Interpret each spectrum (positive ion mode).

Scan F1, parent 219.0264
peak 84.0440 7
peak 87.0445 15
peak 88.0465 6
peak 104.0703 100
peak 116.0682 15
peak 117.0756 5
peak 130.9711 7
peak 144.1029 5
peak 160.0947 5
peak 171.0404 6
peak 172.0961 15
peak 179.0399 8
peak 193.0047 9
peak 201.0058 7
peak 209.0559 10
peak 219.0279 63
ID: No formula scored well. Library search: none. It comes off at 17 s.

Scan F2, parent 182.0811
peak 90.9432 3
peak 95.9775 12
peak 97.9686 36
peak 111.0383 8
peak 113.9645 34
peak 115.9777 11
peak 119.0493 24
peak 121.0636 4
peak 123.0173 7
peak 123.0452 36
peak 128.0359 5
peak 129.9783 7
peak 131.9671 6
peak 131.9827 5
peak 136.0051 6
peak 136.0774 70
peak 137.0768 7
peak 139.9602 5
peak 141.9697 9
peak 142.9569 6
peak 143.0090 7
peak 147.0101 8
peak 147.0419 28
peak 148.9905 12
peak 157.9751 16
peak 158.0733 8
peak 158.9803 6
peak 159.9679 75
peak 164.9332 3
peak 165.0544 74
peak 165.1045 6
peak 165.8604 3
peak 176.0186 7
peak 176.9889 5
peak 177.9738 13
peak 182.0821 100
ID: Composition C9H12NO3+; not identified further. It comes off at 26 s.

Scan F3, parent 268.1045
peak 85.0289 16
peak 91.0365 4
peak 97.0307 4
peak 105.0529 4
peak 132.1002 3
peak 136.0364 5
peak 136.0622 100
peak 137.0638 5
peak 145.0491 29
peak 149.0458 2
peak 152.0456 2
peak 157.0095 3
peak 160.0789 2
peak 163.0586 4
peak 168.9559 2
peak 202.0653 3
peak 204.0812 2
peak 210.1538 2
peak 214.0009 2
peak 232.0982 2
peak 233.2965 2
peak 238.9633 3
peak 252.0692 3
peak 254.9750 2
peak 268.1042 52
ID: [M+H]+ of C10H13N5O4; a weak lead is Adenosine, Nc1ncnc2c1ncn2C1OC(CO)C(O)C1O or something close to it. It comes off at 26 s.
Chance of each structure for C10H13N5O4 [M+H]+: 0.50 Adenosine, Nc1ncnc2c1ncn2C1OC(CO)C(O)C1O | 0.50 none of these
Peaks: m/z 85.0289 C4H5O2+ (loss of C6H9N5O2) | m/z 136.0622 C5H6N5+ (loss of C5H8O4) | m/z 145.0491 C6H9O4+ (loss of C4H5N5) | m/z 268.1042 C10H14N5O4+ (precursor)

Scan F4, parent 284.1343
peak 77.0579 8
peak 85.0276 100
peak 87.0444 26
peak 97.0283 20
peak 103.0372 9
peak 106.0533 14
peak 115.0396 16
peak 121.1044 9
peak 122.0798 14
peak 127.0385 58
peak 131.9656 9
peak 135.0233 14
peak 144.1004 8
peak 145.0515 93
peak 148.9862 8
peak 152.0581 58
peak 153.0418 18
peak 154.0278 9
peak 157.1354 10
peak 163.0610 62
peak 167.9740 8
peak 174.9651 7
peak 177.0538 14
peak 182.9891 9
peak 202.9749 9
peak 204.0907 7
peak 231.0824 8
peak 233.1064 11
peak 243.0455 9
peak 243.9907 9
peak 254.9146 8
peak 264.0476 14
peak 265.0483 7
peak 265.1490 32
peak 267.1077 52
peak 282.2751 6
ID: Ion formula probably C10H22NO8+. This scan alone may not settle the call. It comes off at 27 s.
Peaks: m/z 85.0276 C4H5O2+ (loss of C6H17NO6) | m/z 87.0444 C4H7O2+ (loss of C6H15NO6) | m/z 97.0283 C5H5O2+ (loss of C5H17NO6) | m/z 115.0396 C5H7O3+ (loss of C5H15NO5) | m/z 127.0385 C6H7O3+ (loss of C4H15NO5) | m/z 163.0610 C6H11O5+ (loss of C4H11NO3) | m/z 267.1077 C10H19O8+ (loss of NH3)

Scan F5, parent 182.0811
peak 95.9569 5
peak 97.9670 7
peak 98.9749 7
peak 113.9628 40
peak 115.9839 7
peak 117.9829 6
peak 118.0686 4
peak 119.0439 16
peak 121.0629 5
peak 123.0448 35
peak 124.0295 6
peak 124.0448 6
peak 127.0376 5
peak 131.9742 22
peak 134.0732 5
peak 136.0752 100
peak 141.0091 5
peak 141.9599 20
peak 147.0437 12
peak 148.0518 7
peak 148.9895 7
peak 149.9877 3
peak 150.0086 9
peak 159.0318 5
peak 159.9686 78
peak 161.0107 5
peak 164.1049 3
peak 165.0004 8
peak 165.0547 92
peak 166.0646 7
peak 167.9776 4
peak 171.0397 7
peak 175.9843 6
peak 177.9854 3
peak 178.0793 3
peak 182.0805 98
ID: [M+H]+ of C9H11NO3, probably Tyrosine, NC(Cc1ccc(O)cc1)C(=O)O. It comes off at 27 s.
Chance of each structure for C9H11NO3 [M+H]+: 0.79 Tyrosine, NC(Cc1ccc(O)cc1)C(=O)O | 0.21 none of these
Peaks: m/z 123.0448 C7H7O2+ (loss of C2H5NO) | m/z 136.0752 C8H10NO+ tyrosine immonium | m/z 147.0437 C9H7O2+ (loss of H2O + NH3) | m/z 165.0547 C9H9O3+ (loss of NH3) | m/z 182.0805 C9H12NO3+ (precursor)

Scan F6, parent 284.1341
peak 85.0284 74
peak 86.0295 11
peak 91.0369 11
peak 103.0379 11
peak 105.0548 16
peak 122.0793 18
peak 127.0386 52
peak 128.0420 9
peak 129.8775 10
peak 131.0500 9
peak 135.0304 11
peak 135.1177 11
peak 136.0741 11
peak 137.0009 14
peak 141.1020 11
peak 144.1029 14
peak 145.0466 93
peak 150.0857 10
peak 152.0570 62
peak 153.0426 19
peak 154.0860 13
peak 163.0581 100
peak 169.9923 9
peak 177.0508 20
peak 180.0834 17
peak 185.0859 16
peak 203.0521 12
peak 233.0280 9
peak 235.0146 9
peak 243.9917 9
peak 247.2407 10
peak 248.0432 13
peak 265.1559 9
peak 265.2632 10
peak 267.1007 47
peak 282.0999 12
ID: Ion formula probably C10H22NO8+. This scan alone may not settle the call. Some main peaks are unassigned, so the spectrum may be mixed. It comes off at 28 s.

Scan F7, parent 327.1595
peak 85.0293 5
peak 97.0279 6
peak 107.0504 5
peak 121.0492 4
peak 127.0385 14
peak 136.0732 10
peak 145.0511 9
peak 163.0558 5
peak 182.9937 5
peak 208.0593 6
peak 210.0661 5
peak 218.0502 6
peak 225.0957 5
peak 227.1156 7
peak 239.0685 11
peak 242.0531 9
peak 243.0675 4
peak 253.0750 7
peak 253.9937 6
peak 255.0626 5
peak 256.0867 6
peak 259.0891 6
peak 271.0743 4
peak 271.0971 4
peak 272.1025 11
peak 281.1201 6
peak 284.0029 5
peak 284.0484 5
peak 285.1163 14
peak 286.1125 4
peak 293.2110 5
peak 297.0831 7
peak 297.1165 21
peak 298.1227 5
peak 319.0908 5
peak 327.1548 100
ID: Precursor loses C2H6O to 281.1201, C4H8 to 271.0971. Fragments with one fitting formula: 107.0504 C7H7O+, 85.0293 C4H5O2+. No formula scored well. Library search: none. It comes off at 28 s.

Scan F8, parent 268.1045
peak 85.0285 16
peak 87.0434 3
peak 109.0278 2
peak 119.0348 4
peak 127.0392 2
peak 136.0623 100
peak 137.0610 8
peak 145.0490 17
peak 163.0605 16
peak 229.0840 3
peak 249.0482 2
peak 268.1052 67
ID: [M+H]+ of C10H13N5O4; best candidate, uncertain: Adenosine, Nc1ncnc2c1ncn2C1OC(CO)C(O)C1O. It comes off at 29 s.
Chance of each structure for C10H13N5O4 [M+H]+: 0.50 Adenosine, Nc1ncnc2c1ncn2C1OC(CO)C(O)C1O | 0.50 none of these
Peaks: m/z 85.0285 C4H5O2+ (loss of C6H9N5O2) | m/z 136.0623 C5H6N5+ (loss of C5H8O4) | m/z 145.0490 C6H9O4+ (loss of C4H5N5) | m/z 163.0605 C7H7N4O+ (loss of C3H7NO3) | m/z 268.1052 C10H14N5O4+ (precursor)

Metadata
Organism: Citrus sinensis
Acquired on: maXis 4G
Preparation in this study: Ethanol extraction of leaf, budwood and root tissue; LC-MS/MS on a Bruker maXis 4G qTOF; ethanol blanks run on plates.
Extract: ethanol
Setting: orchard grove
Strain: Valencia scion
Disease rating: 2.5
Genotype: rootstock Swingle
Material: Budwood
Title: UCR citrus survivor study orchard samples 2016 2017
